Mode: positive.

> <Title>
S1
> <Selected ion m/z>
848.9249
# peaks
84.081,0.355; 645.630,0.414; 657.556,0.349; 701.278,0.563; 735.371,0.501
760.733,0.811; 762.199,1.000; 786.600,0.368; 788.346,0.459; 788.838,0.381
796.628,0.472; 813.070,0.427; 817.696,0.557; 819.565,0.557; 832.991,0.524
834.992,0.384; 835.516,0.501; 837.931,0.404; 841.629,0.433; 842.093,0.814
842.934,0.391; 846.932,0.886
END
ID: No confident formula. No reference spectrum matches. The spectrum may be mixed. RT 384 s. CE 15.

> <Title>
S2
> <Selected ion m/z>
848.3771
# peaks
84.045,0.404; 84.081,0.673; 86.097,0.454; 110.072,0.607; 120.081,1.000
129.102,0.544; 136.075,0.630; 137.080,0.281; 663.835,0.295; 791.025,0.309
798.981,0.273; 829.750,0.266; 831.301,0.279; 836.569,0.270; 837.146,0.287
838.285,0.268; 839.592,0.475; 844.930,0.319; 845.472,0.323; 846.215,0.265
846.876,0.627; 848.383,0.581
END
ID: No confident formula. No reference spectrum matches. The spectrum may be mixed. RT 377 s. CE 15.

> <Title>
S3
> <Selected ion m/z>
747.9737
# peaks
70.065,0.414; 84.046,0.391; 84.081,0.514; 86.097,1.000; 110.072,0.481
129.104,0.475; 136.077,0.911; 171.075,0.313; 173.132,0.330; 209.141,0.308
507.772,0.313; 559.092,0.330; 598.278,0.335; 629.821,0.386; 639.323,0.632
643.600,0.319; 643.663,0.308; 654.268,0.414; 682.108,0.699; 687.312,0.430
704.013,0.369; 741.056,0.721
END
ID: No confident formula. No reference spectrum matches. The spectrum may be mixed. RT 378 s. CE 15.

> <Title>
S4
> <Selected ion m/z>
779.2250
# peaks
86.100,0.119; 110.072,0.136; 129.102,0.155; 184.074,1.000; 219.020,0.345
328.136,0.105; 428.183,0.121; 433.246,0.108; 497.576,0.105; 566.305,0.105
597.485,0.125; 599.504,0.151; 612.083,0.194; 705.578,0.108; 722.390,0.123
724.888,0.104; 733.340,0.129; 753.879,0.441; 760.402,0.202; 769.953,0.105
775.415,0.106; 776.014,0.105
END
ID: No confident formula. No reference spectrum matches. The spectrum may be mixed. RT 382 s. CE 15.

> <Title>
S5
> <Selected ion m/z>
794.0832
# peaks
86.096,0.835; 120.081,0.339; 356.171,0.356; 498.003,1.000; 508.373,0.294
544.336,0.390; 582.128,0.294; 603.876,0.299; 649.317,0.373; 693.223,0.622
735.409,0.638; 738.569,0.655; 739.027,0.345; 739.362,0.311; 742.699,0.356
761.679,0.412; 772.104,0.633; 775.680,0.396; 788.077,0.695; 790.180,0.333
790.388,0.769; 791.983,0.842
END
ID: No confident formula. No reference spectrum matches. The spectrum may be mixed. RT 373 s. CE 15.

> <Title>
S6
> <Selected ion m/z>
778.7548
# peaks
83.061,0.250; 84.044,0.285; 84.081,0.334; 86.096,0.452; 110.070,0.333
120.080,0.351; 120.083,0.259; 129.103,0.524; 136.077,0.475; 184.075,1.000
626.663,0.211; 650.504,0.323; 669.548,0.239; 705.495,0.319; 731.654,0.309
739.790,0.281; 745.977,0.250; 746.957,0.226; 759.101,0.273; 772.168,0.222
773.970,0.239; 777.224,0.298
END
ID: No confident formula. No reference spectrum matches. The spectrum may be mixed. RT 378 s. CE 15.

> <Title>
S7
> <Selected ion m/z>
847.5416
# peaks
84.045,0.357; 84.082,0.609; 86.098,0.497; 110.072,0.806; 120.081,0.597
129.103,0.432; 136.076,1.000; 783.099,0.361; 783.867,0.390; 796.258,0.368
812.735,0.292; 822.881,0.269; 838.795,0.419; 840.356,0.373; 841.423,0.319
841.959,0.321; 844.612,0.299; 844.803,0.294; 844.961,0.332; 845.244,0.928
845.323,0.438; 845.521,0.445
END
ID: No confident formula. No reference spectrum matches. The spectrum may be mixed. RT 372 s. CE 15.

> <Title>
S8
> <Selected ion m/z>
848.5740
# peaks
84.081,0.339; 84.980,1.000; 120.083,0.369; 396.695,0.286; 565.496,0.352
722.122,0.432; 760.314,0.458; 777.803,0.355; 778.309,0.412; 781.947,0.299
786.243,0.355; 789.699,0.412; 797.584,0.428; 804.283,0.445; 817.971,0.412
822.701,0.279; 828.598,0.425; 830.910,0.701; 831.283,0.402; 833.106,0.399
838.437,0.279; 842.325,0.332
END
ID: No confident formula. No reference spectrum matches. The spectrum may be mixed. RT 393 s. CE 15.

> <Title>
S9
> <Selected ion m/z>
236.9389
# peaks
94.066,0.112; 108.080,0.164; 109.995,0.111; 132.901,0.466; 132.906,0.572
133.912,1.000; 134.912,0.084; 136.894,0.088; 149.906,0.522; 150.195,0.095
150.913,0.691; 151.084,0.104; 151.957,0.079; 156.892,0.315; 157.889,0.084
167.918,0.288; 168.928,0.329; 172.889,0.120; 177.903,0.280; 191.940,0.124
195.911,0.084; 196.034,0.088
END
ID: No confident formula. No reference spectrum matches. RT 162 s. CE 15.

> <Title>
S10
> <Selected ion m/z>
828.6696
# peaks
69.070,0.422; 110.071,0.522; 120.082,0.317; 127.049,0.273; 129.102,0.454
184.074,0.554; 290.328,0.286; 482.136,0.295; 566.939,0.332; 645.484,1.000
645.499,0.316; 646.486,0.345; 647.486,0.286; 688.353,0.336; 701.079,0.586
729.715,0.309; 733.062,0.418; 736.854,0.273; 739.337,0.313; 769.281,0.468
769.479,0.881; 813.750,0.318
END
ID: No confident formula. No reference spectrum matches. The spectrum may be mixed. RT 381 s. CE 15.

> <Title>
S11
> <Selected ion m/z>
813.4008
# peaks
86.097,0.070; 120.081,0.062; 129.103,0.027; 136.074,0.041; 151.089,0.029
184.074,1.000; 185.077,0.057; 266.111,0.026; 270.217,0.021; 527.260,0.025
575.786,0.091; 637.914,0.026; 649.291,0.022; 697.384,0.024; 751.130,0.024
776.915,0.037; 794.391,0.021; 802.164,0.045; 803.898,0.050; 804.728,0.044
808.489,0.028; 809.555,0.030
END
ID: No confident formula. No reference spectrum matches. The spectrum may be mixed. RT 397 s. CE 15.

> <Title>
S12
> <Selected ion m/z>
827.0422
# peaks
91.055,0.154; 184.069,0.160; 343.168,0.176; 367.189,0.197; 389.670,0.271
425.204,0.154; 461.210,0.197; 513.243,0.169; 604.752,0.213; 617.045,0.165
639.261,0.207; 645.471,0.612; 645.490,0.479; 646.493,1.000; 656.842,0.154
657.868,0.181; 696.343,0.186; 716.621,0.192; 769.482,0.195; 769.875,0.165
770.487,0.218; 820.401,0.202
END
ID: No confident formula. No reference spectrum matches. The spectrum may be mixed. RT 415 s. CE 15.

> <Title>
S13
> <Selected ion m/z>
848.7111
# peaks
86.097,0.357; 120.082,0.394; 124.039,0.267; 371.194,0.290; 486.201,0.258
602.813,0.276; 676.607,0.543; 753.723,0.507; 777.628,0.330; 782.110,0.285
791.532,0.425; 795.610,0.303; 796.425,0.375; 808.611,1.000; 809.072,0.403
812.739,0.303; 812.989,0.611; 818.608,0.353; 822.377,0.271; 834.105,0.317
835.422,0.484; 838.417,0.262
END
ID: Precursor loses HCl to 812.739. No confident formula. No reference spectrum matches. The spectrum may be mixed. RT 410 s. CE 15.

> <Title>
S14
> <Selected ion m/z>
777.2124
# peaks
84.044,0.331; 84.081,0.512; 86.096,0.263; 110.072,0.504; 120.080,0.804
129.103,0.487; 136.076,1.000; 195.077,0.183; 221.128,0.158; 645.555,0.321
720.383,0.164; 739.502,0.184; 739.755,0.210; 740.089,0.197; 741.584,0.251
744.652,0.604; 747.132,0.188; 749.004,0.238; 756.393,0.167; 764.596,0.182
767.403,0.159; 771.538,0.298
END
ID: No confident formula. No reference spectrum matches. The spectrum may be mixed. RT 372 s. CE 15.

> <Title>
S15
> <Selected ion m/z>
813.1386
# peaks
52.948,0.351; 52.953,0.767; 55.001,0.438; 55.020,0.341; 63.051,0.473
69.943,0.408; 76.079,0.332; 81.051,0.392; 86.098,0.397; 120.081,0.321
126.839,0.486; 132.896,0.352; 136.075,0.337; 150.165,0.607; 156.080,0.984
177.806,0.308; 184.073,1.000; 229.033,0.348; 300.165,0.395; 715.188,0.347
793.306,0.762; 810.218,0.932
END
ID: No confident formula. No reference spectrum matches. The spectrum may be mixed. RT 380 s. CE 15.

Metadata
Instrument: Waters SYNAPT G2-S
